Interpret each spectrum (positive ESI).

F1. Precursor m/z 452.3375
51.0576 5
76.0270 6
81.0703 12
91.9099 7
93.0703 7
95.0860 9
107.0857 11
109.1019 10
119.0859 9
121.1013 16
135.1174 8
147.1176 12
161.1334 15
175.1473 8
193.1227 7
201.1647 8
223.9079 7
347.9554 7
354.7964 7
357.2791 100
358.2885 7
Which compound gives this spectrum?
Tentatively CC(=O)OC1CC2CC(O)CCC2(C)C2CCC3(C)C(C(C)CCC(=O)O)CCC3C12 or a related isomer (C26H42O5, [M+NH4]+). Class: Steroids and steroid derivatives. It comes off at 5.9 min.
Fragment ions: m/z 81.0703 C6H9+ | m/z 93.0703 C7H9+ | m/z 95.0860 C7H11+ | m/z 107.0857 C8H11+ | m/z 109.1019 C8H13+ | m/z 119.0859 C9H11+ | m/z 121.1013 C9H13+ | m/z 135.1174 C10H15+ | m/z 147.1176 C11H15+ | m/z 161.1334 C12H17+ | m/z 175.1473 C13H19+ | m/z 193.1227 C12H17O2+ | m/z 201.1647 C15H21+ | m/z 357.2791 C24H37O2+
Ranked candidates for C26H42O5 [M+NH4]+: CC(=O)OC1CC2CC(O)CCC2(C)C2CCC3(C)C(C(C)CCC(=O)O)CCC3C12: 0.09 | CC(=O)OC1CCC2(C)C3CCC4(C)C(C(C)CCC(=O)O)CCC4C3CCC2(O)C1: 0.05 | CC(=O)OC1CCC2(C)C(C1)CC(O)C1C2CCC2(C)C(C(C)CCC(=O)O)CCC12: 0.04 | CC(=O)OC1CCC2(C)C(C1)C(O)CC1C3CCC(C(C)CCC(=O)O)C3(C)CCC12 (in silico): 0.03 | not listed: 0.79

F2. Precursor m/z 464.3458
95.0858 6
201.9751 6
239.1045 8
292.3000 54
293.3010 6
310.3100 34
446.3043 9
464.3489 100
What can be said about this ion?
Ion formula probably C28H47O5+. What was isolated is the M+1 isotope of that ion. It comes off at 6.5 min.

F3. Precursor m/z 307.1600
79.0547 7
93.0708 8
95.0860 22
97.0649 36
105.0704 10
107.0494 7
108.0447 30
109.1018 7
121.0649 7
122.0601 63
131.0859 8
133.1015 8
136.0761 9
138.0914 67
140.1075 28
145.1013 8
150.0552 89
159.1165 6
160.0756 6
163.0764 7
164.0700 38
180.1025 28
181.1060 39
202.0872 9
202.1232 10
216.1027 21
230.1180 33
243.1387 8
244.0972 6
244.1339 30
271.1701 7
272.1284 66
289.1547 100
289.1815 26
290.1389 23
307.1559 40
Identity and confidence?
Fragments with one fitting formula: 140.1075 C8H14NO+, 138.0914 C8H12NO+, 136.0761 C8H10NO+, 122.0601 C7H8NO+, 108.0447 C6H6NO+, 107.0494 C7H7O+, 105.0704 C8H9+, 97.0649 C6H9O+, 95.0860 C7H11+, 79.0547 C6H7+. It comes off at 3.5 min.

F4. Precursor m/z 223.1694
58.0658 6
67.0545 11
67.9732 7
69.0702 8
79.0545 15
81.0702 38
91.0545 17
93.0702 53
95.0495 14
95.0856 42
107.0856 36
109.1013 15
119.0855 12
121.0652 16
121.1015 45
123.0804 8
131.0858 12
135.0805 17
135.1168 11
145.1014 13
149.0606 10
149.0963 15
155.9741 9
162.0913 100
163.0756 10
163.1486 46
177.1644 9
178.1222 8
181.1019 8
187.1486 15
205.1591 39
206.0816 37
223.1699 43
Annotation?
The ion is C14H23O2+. It comes off at 3.6 min.
Fragment ions: m/z 67.0545 C5H7+ | m/z 69.0702 C5H9+ | m/z 79.0545 C6H7+ | m/z 81.0702 C6H9+ | m/z 91.0545 C7H7+ | m/z 93.0702 C7H9+ | m/z 95.0495 C6H7O+ | m/z 95.0856 C7H11+ | m/z 107.0856 C8H11+ | m/z 109.1013 C8H13+ | m/z 119.0855 C9H11+ | m/z 121.0652 C8H9O+ | m/z 121.1015 C9H13+ | m/z 123.0804 C8H11O+ | m/z 135.0805 C9H11O+ | m/z 135.1168 C10H15+ | m/z 145.1014 C11H13+ | m/z 149.0963 C10H13O+ | m/z 163.1486 C12H19+ | m/z 177.1644 C13H21+ | m/z 187.1486 C14H19+ | m/z 205.1591 C14H21O+ | m/z 223.1699 C14H23O2+ precursor

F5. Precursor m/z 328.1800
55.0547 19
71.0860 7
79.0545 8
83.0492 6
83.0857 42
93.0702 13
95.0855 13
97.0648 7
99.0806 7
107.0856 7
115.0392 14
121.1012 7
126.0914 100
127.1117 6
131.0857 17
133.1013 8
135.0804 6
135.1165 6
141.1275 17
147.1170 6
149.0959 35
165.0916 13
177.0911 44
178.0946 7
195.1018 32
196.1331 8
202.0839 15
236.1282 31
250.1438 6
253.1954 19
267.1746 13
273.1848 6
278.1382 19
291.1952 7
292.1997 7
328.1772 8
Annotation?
Fragments with one fitting formula: 165.0916 C10H13O2+, 147.1170 C11H15+, 141.1275 C9H17O+, 135.1165 C10H15+, 135.0804 C9H11O+, 133.1013 C10H13+, 131.0857 C10H11+, 127.1117 C8H15O+, 126.0914 C7H12NO+, 121.1012 C9H13+, 115.0392 C5H7O3+, 107.0856 C8H11+, 99.0806 C6H11O+, 97.0648 C6H9O+, 95.0855 C7H11+, 93.0702 C7H9+, 83.0857 C6H11+, 83.0492 C5H7O+, 79.0545 C6H7+, 71.0860 C5H11+, 55.0547 C4H7+. It comes off at 3.8 min.

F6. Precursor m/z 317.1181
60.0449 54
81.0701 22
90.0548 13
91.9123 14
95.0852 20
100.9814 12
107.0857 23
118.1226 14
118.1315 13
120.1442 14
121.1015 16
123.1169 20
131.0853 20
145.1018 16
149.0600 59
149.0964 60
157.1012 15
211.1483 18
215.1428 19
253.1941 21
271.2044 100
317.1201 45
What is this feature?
Fragments with one fitting formula: 149.0964 C10H13O+, 145.1018 C11H13+, 131.0853 C10H11+, 123.1169 C9H15+, 121.1015 C9H13+, 118.1226 C6H16NO+, 107.0857 C8H11+, 95.0852 C7H11+, 90.0548 C3H8NO2+, 81.0701 C6H9+, 60.0449 C2H6NO+. It comes off at 5.6 min.

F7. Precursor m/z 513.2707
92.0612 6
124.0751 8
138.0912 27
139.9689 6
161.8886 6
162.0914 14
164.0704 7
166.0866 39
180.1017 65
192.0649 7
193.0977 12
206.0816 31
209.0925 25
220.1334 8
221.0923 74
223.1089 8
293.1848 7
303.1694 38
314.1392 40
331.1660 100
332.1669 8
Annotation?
Candidate ion formulas, none certain: C27H37N4O6+ (score 0.10, explains 92%). Fragments with one fitting formula: 138.0912 C8H12NO+. It comes off at 4.2 min.

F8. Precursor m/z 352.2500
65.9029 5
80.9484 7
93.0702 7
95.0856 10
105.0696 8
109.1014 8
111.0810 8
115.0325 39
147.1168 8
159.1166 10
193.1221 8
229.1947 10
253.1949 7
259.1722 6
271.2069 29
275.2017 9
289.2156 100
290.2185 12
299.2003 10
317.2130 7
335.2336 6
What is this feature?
Fragments with one fitting formula: 159.1166 C12H15+, 147.1168 C11H15+, 111.0810 C7H11O+, 109.1014 C8H13+, 105.0696 C8H9+, 95.0856 C7H11+, 93.0702 C7H9+. It comes off at 5.0 min.

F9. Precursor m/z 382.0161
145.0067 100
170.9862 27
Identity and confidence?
Likely 5'-Carboxy meloxicam, CN1C(C(=O)Nc2ncc(C(=O)O)s2)=C(O)c2ccccc2S1(=O)=O (C14H11N3O6S2, [M+H]+). Class: Benzothiazines. It comes off at 4.2 min.
Fragment ions: m/z 145.0067 C4H5N2O2S+ (*Nc1ncc(C(=O)O)s1) | m/z 170.9862 C5H3N2O3S+ (*C(=O)Nc1ncc(C(=O)O)s1)
Ranked candidates for C14H11N3O6S2 [M+H]+: 5'-Carboxy meloxicam, CN1C(C(=O)Nc2ncc(C(=O)O)s2)=C(O)c2ccccc2S1(=O)=O: 0.78 | not listed: 0.22

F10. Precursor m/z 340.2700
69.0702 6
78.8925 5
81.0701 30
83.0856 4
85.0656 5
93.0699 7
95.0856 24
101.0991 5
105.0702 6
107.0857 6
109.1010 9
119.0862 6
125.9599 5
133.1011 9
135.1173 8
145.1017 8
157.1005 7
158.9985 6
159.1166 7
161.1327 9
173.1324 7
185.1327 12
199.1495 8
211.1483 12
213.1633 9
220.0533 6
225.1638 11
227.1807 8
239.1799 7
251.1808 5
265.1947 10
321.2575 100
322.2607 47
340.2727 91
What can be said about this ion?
Fragments with one fitting formula: 135.1173 C10H15+, 133.1011 C10H13+, 119.0862 C9H11+, 109.1010 C8H13+, 107.0857 C8H11+, 105.0702 C8H9+, 95.0856 C7H11+, 93.0699 C7H9+, 81.0701 C6H9+, 69.0702 C5H9+. It comes off at 6.1 min.

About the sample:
Source: Rattus norvegicus
MS platform: Q Exactive
Preparation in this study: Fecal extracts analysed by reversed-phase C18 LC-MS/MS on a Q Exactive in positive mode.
Setting: normal light-dark cycle
Material: feces
Treatment: prebiotic diet
Dataset: ONR Primary - Rat - fecal
Tags: ONR, Stool, metabolomics, sleep, GNPS
MassIVE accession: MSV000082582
